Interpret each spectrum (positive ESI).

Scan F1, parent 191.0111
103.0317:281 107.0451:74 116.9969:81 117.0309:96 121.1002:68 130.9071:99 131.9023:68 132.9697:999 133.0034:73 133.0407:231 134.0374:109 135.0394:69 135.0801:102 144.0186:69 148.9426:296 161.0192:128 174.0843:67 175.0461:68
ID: Candidate ion formulas, none certain: C5H7N2O4S+, score 0.11. It comes off at 0.4 min. Energy setting: 13.

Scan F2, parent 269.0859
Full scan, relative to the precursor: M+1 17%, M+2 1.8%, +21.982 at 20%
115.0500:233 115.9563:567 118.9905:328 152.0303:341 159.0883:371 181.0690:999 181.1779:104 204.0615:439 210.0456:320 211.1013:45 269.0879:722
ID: Tentative composition C13H14N2NaO3+. A better scan would help confirm this. Some main peaks are unassigned, so the spectrum may be mixed. It comes off at 1.2 min. Energy setting: 19.

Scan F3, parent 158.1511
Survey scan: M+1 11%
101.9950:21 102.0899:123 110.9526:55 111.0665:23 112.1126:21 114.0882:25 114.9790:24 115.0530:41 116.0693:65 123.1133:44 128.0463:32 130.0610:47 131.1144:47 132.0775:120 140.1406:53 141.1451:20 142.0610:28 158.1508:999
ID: Losses from the precursor: H2O to 140.1406, H2O + NH3 to 123.1133, C4H8 to 102.0899. It comes off at 1.4 min. Energy setting: 10.

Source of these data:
Organism or sample type: Homo sapiens
Acquired on: Agilent 6550 QTOF
Material: follicular fluid
Method: RPLC positive mode
Clinical group: unexplained infertility
Run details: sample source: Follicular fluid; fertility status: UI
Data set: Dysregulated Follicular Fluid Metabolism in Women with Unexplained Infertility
